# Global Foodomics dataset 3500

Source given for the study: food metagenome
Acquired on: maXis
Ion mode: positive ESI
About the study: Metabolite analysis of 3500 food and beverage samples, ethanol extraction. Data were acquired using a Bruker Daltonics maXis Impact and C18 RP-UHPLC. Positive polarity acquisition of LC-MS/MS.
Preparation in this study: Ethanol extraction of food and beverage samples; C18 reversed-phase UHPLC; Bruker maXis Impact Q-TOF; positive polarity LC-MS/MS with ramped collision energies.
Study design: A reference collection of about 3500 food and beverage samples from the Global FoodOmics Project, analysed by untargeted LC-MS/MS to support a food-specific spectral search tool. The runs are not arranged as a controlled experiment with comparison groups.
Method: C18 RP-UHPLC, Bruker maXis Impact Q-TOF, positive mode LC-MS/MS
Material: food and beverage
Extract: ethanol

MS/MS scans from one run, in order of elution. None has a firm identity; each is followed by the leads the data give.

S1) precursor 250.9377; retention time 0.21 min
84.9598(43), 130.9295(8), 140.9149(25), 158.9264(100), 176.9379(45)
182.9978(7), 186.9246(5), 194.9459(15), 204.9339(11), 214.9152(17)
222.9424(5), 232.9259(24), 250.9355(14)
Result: Likely inorganic or metal-containing ion. Confidence 0.80.

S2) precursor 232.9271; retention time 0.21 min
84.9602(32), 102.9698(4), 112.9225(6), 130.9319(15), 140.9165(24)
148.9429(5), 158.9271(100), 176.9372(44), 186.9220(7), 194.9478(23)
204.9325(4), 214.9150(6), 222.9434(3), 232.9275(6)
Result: Likely inorganic or metal-containing ion. Confidence 0.80.

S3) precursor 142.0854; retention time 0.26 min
70.0656(18) "C4H8N+ loss of C3H4O2", 71.9519(8), 81.0349(16), 82.0641(9) "C5H8N+ loss of C2H4O2", 96.0817(9) "C6H10N+ loss of CH2O2"
98.0971(100) "C6H12N+ loss of CO2", 126.0897(25), 142.0850(90) "C7H12NO2+ (precursor)"
Result: C7H12NO2+; most likely C7H11NO2 as [M+H]+. No structure assigned. Confidence 0.75.

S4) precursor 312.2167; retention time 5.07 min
91.0536(16) "C7H7+", 115.0533(8) "C9H7+", 119.0476(45) "C8H7O+", 120.0520(10), 125.0599(7) "C7H9O2+"
128.0599(12), 129.0692(10) "C10H9+", 131.0022(10), 131.0485(16) "C9H7O+", 131.0832(19)
140.0687(21), 141.0701(16) "C11H9+", 143.0843(7) "C11H11+", 144.0562(27) "C10H8O+•", 145.0662(11)
147.0436(63) "C9H7O2+", 148.0457(6), 149.0573(6), 151.0711(7), 153.0547(53) "C8H9O3+"
154.0569(10), 159.0802(100) "C11H11O+", 160.0830(14), 164.0857(7), 169.0755(8)
171.0801(11) "C12H11O+", 179.0692(15), 222.0607(6), 250.0601(32), 251.0696(16)
251.1051(14), 265.0862(13), 267.0658(24), 279.0948(6), 281.0826(7)
282.0875(7)
Result: Best ion formula, uncertain: C17H30NO4+. Confidence 0.56.

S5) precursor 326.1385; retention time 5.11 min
131.0024(4), 158.9940(5), 198.0537(4) "C12H8NO2+", 200.0717(4), 214.0857(8) "C13H12NO2+"
225.0769(4), 242.0810(96) "C14H12NO3+ loss of C5H8O", 243.0840(12), 254.0844(10), 256.0959(8) "C15H14NO3+ loss of C4H6O"
257.1024(14) "C15H15NO3+•", 271.0795(4), 284.0947(4), 285.0979(100) "C16H15NO4+•", 286.1014(21)
287.1087(4)
Result: C19H20NO4+; most likely C19H19NO4 as [M+H]+. No structure assigned. Confidence 0.71.

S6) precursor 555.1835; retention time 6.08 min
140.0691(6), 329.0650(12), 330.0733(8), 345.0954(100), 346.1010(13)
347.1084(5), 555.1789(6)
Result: Formula candidates: C24H31N2O13+, score 0.10. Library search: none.

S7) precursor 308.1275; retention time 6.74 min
168.0809(4) "C12H10N+", 180.0822(4), 181.0855(4) "C10H13O3+", 192.0782(10) "C11H12O3+•", 196.0742(25) "C13H10NO+"
208.0747(7) "C14H10NO+", 209.0844(8), 210.0920(22) "C14H12NO+ loss of C5H6O2", 211.0966(9), 212.0690(17) "C13H10NO2+ loss of C6H8O"
220.0758(18) "C15H10NO+ loss of C4H8O2", 221.0820(21) "C15H11NO+•", 222.0890(14) "C15H12NO+ loss of C4H6O2", 223.1002(8), 224.0695(18) "C14H10NO2+ loss of C5H8O"
225.0765(5), 236.0722(5), 236.1039(5), 237.0799(5), 238.0857(100) "C15H12NO2+ loss of C4H6O"
239.0926(31) "C15H13NO2+•", 240.0649(12) "C14H10NO3+ loss of C5H8", 248.1066(7) "C17H14NO+ loss of C2H4O2", 249.0796(5), 250.0877(7)
250.1237(7) "C17H16NO+ loss of C2H2O2", 252.0634(6) "C15H10NO3+ loss of C4H8", 253.0710(7), 264.1000(6) "C17H14NO2+ loss of C2H4O", 265.1137(5)
266.0801(62) "C16H12NO3+ loss of C3H6", 267.0875(37) "C16H13NO3+•", 268.0903(5), 278.1154(7) "C18H16NO2+ loss of CH2O", 280.1323(10) "C18H18NO2+ loss of CO"
308.1287(15) "C19H18NO3+ (precursor)"
Result: C19H18NO3+; most likely C19H17NO3 as [M+H]+. No structure assigned. Confidence 0.75.

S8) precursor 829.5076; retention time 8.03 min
259.2067(1) "C18H27O+", 317.2093(1), 405.2312(1), 405.7282(1), 525.2271(1) "C24H38NaO11+"
535.2863(12), 536.2891(3), 537.2849(1), 575.5019(1), 760.4290(1)
829.5085(100) "C45H74NaO12+ (precursor)"
Result: Best ion formula, uncertain: C45H74NaO12+. Confidence 0.73.

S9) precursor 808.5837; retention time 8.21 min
86.0971(7) "C5H12N+", 146.9810(78), 184.0725(100) "C5H15NO4P+", 185.0744(3), 465.2376(4)
502.3221(6), 551.5109(4), 601.5170(4), 603.5345(25) "C39H71O4+", 604.5403(11)
605.5327(3), 623.4974(6), 624.5118(4), 625.5180(46), 626.5195(22)
627.5311(4), 747.4930(7), 748.5051(4), 749.5110(50) "C43H74O8P+ loss of C3H9N", 750.5155(22)
751.5148(6), 806.0787(3), 806.5754(6), 808.5845(76) "C46H83NO8P+ (precursor)"
Result: Tentatively the lipid PC 38:5 (C46H82NO8P, [M+H]+). A better scan would help confirm this. Confidence 0.64.

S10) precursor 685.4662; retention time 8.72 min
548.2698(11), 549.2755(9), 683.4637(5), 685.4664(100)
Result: Best ion formula, uncertain: C41H65O8+.

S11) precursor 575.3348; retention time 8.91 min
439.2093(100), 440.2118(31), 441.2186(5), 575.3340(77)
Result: Best ion formula, uncertain: C34H48NaO6+. Confidence 0.76.

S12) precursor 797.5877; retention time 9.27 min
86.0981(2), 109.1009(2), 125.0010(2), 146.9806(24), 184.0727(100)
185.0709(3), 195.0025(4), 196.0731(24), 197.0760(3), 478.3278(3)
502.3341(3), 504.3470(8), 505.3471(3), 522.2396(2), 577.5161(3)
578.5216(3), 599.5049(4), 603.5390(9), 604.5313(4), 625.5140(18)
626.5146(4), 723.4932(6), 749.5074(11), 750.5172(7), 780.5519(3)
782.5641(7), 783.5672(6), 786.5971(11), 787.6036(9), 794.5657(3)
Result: Best ion formula, uncertain: C45H83NO8P+.

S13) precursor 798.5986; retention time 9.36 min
86.0966(5) "C5H12N+", 146.9817(17), 184.0722(100) "C5H15NO4P+", 185.0780(5), 195.0019(6)
196.0729(46) "C6H15NO4P+", 197.0771(3), 478.3283(3), 504.3466(5) "C26H51NO6P+", 505.3360(2)
599.4965(4), 603.5311(6) "C39H71O4+", 604.5507(2), 625.5152(13) "C34H74O7P+", 626.5164(5)
723.4914(4), 724.5186(2), 749.5089(9), 750.5134(6), 782.5691(4)
786.6019(10), 787.5933(3), 798.6018(8) "C45H85NO8P+ (precursor)"
Result: C45H85NO8P+; most likely C45H84NO8P as [M+H]+. No structure assigned. Confidence 0.89.

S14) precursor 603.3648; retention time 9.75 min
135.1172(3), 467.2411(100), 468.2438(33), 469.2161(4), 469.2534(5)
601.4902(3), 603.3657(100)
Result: Formula candidates: C31H56O9P+, score 0.22. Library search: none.

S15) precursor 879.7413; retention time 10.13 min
95.0827(8), 109.0999(8) "C8H13+", 137.1282(6), 138.1365(6), 147.1152(7) "C11H15+"
184.0756(6), 247.2421(6) "C18H31+", 255.2105(5) "C19H27+", 261.2169(6), 265.2567(6)
289.2531(5) "C20H33O+", 305.9779(43), 306.9835(8), 337.2688(5), 339.2897(11) "C21H39O3+"
523.4535(5), 541.4623(10) "C36H61O3+", 543.4797(8) "C36H63O3+", 573.4816(5) "C37H65O4+", 575.4984(5) "C37H67O4+"
576.5103(8) "C37H68O4+•", 577.5173(11) "C37H69O4+", 597.4868(28) "C39H65O4+", 598.4900(15) "C39H66O4+•", 599.5013(44) "C39H67O4+"
600.5049(17), 601.5195(10) "C39H69O4+", 602.5252(6) "C39H70O4+•", 605.5466(9) "C39H73O4+", 613.4995(7)
615.5057(5), 616.4972(6), 625.5190(8) "C41H69O4+", 808.5854(8), 809.5834(8)
879.7435(100) "C57H99O6+ (precursor)"
Result: C57H99O6+; most likely C57H98O6 as [M+H]+. No structure assigned. Class: Glycerolipids. Confidence 0.82.
